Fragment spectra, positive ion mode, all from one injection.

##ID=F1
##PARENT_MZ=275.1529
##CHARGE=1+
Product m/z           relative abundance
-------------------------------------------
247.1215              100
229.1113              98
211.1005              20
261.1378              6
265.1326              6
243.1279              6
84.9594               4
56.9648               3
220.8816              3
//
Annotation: Reads as metal adduct ion. (p = 0.73). Eluted at 841 s. CE 32.

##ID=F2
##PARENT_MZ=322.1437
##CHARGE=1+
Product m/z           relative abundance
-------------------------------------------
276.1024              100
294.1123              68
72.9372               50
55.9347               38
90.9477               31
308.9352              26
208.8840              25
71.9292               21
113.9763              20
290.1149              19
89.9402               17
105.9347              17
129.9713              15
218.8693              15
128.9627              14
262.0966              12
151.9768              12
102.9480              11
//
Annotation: Ion formula probably C20H20NO3+. Much of the strong signal is not assigned to this ion. Eluted at 841 s. CE 32.

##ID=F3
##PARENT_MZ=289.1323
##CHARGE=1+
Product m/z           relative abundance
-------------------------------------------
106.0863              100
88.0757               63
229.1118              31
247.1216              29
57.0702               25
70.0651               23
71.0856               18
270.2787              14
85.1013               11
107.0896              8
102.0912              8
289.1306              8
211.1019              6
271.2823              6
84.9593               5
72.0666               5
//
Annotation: Precursor loses C2H4O2 to 229.1118. Low-mass fragments fit 106.0863 C4H12NO2+, 102.0912 C5H12NO+, 88.0757 C4H10NO+, 85.1013 C6H13+, 71.0856 C5H11+, 70.0651 C4H8N+, 57.0702 C4H9+. Formula candidates: C11H21N4O3S+ 0.16. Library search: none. The spectrum may be mixed. Eluted at 841 s. CE 32.

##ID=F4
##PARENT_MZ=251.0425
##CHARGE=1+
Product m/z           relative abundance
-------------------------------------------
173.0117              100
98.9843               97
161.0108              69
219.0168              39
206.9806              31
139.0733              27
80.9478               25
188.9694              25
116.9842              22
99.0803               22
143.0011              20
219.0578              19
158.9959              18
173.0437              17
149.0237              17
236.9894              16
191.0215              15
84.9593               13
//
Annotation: Reads as metal adduct ion. (p = 0.53) The spectrum may be mixed. Eluted at 841 s. CE 32.

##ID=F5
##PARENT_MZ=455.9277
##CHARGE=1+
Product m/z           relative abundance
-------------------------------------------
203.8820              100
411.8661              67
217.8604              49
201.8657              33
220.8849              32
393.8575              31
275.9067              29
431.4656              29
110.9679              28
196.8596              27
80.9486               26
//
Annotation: Reads as inorganic or metal-containing ion. (p = 0.65). Eluted at 841 s. CE 32.

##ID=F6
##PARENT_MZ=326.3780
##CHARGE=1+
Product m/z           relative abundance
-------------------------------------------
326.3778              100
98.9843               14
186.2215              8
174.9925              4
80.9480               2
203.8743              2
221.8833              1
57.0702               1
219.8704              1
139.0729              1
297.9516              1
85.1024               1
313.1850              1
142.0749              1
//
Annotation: The ion is C22H48N+. Eluted at 842 s. CE 32.

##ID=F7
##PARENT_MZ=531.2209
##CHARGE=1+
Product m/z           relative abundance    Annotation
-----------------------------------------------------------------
531.2183              100                   C26H36NaO10+ (precursor)
355.1886              68                    C20H28NaO4+
309.1846              21                    C21H25O2+
80.9479               12
305.9967              9
//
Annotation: Ion formula probably C26H36NaO10+. (p = 0.83). Eluted at 843 s. CE 32.

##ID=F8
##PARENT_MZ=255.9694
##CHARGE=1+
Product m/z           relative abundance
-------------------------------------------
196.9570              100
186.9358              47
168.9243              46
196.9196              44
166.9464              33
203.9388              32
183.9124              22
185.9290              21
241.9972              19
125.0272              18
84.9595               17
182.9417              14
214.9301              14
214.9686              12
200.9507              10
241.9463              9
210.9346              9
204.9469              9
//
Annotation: Reads as inorganic or metal-containing ion. (p = 0.80) The spectrum may be mixed. Eluted at 843 s. CE 32.

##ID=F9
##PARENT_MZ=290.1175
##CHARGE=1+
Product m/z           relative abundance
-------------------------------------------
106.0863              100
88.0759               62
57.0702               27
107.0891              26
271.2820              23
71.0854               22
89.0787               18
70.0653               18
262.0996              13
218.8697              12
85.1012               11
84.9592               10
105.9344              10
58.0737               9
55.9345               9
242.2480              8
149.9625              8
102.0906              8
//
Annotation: Low-mass fragments fit 106.0863 C4H12NO2+, 88.0759 C4H10NO+, 85.1012 C6H13+, 71.0854 C5H11+, 70.0653 C4H8N+, 57.0702 C4H9+. Formula candidates: C19H16NO2+ 0.80. Top candidate: [M+H]+ of C19H15NO2. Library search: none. The spectrum may be mixed. Eluted at 843 s. CE 32.

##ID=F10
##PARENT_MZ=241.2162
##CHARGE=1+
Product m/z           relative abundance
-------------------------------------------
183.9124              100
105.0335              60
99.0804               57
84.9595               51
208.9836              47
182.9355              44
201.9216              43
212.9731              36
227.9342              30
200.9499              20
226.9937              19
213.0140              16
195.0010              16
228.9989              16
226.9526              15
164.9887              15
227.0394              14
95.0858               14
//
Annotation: C15H29O2+; most likely C15H28O2 as [M+H]+. No structure assigned. Much of the strong signal is not assigned to this ion. The spectrum may be mixed. Eluted at 844 s. CE 32.

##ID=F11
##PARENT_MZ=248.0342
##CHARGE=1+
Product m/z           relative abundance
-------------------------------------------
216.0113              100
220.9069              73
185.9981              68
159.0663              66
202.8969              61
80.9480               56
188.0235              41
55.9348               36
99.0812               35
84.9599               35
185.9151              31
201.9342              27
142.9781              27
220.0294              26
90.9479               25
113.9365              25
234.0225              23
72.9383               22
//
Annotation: Reads as inorganic or metal-containing ion. (p = 0.80) The spectrum may be mixed. Eluted at 845 s. CE 32.

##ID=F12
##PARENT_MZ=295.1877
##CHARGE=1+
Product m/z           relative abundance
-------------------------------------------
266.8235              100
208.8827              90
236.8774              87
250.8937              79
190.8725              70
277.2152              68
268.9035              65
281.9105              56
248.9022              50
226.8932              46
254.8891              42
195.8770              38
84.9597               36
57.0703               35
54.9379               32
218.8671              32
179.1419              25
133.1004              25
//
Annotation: Reads as inorganic or metal-containing ion. (p = 0.80) The spectrum may be mixed. Eluted at 846 s. CE 32.

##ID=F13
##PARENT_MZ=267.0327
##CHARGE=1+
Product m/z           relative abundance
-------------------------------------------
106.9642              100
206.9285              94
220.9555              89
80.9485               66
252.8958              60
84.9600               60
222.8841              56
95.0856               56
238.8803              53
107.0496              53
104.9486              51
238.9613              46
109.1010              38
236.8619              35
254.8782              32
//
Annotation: Reads as inorganic or metal-containing ion. (p = 0.80) The spectrum may be mixed. Eluted at 846 s. CE 32.

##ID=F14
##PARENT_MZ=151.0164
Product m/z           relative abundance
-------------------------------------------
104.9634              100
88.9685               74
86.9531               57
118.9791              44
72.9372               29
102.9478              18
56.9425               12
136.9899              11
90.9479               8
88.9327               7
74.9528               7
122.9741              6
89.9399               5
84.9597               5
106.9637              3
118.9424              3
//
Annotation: Reads as inorganic or metal-containing ion. (p = 0.80) The spectrum may be mixed. Eluted at 846 s. CE 32.

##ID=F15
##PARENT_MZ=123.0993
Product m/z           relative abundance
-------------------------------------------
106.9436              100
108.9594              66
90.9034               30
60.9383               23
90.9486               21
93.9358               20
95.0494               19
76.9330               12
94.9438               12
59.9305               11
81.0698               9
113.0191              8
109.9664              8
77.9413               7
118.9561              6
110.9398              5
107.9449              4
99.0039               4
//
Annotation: No formula scored well. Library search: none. The spectrum may be mixed. Eluted at 846 s. CE 32.

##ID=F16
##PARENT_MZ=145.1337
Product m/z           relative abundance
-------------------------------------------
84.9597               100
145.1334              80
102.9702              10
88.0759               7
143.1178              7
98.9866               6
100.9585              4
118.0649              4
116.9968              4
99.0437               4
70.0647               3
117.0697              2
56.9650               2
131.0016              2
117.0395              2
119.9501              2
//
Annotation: Ion formula probably C7H17N2O+. Much of the strong signal is not assigned to this ion. The spectrum may be mixed. Eluted at 847 s. CE 32.

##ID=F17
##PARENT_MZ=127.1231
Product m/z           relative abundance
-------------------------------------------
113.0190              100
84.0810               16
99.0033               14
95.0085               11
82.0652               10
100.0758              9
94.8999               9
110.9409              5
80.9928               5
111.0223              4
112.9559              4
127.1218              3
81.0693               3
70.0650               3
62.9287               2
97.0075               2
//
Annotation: Ion formula probably C7H15N2+. The call may need more than this one scan. Much of the strong signal is not assigned to this ion. The spectrum may be mixed. Eluted at 847 s. CE 32.

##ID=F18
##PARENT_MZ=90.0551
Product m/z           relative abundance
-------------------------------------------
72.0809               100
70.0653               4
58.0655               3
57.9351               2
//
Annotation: Ion formula probably C3H8NO2+. Much of the strong signal is not assigned to this ion. The spectrum may be mixed. Eluted at 847 s. CE 32.

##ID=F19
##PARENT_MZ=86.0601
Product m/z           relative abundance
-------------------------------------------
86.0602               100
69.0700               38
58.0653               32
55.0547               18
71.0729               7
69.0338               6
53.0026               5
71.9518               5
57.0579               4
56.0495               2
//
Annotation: The ion is C4H8NO+. May be an in-source fragment. The spectrum may be mixed. Eluted at 848 s. CE 32.

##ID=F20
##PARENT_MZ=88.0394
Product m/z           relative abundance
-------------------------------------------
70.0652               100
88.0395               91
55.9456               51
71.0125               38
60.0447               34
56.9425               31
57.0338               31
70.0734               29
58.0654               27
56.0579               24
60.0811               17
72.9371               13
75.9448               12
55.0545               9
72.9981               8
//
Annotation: C3H6NO2+; most likely C3H5NO2 as [M+H]+. No structure assigned. The spectrum may be mixed. Eluted at 848 s. CE 32.

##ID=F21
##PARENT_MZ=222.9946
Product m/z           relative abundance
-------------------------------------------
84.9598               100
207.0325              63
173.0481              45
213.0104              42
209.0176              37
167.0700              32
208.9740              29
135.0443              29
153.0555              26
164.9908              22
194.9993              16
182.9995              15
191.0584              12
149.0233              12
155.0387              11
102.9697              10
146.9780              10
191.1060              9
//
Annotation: No formula scored well. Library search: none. The spectrum may be mixed. Eluted at 848 s. CE 32.

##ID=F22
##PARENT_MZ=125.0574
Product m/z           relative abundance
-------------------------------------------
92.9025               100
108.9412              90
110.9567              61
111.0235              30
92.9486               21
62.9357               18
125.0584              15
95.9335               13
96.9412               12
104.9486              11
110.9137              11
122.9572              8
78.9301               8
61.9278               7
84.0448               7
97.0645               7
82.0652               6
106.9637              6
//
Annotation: Low-mass fragments fit 97.0645 C6H9O+, 84.0448 C4H6NO+. No formula scored well. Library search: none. The spectrum may be mixed. Eluted at 848 s. CE 32.

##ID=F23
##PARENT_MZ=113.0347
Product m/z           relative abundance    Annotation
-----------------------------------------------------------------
113.0351              100                   C4H5N2O2+ (precursor)
70.0289               18                    C3H4NO+
96.0085               15                    C4H2NO2+
69.0446               12                    C3H5N2+
82.0286               7
96.0445               5
85.0654               4
67.0541               3
79.0546               3
95.0238               3                     C4H3N2O+
85.0760               3
81.0449               3
81.0697               3
86.0600               3
95.0492               2
83.0857               2
58.0652               2
68.0498               2
//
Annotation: Ion formula probably C4H5N2O2+. The call may need more than this one scan. (p = 0.64) The spectrum may be mixed. Eluted at 848 s. CE 32.
Ranked candidates for C4H4N2O2 [M+H]+: Uracil, O=c1cc[nH]c(=O)[nH]1: 26%; other: 74%

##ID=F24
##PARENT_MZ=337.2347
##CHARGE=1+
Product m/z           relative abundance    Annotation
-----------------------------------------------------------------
337.2346              100                   C18H34NaO4+ (precursor)
195.0995              8                     C9H16NaO3+
218.8678              2
202.8744              2
209.1143              1                     C10H18NaO3+
322.9217              1
220.8828              1
290.9643              1
308.9717              1
258.8632              1
319.2285              1
208.8835              1
//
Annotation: C18H34NaO4+; most likely C18H34O4 as [M+Na]+. No structure assigned. Another ion of the same compound would help confirm this. (p = 0.80). Eluted at 848 s. CE 32.

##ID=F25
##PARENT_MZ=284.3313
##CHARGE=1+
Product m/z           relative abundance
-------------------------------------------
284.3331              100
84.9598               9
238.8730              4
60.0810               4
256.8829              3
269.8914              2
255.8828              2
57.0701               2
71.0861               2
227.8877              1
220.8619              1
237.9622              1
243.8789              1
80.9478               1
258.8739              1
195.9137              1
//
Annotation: Low-mass fragments fit 71.0861 C5H11+, 60.0810 C3H10N+, 57.0701 C4H9+. No formula scored well. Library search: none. Eluted at 848 s. CE 32.

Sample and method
Sample origin: Homo sapiens
Acquired on: Thermo Q Exactive HF-X Orbitrap
Material: seminal plasma
Birth outcome: Not-live birth
Clinical group: normal semen quality
This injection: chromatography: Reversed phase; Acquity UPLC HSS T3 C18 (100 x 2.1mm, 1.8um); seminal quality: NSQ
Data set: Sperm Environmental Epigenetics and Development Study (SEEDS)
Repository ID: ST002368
